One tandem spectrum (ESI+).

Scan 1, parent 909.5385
105.0674	37
109.0996	40	C8H13+
110.1017	46
111.1154	31	C8H15+
113.1055	32
117.0668	28
119.0842	73	C9H11+
121.0993	100	C9H13+
123.1161	31	C9H15+
133.1013	23
135.1187	50
141.1288	27
144.0194	34
146.9789	27
159.1067	29
174.1301	29
203.1747	24
206.1598	24
283.0190	57
286.9915	52
318.1017	29	C24H14O+•
341.3086	40
What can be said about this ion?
Tentative composition C47H83NaO13P+. The call may need more than this one scan. Estimated probability 0.72. Observed at 326 s. Energy setting: 70.3.

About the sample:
Species: Homo sapiens
Instrument: Agilent 6550 QTOF
Material: follicular fluid
Method: HILIC positive mode
Clinical group: unexplained infertility
Run details: sample source: Follicular fluid; fertility status: UI
Data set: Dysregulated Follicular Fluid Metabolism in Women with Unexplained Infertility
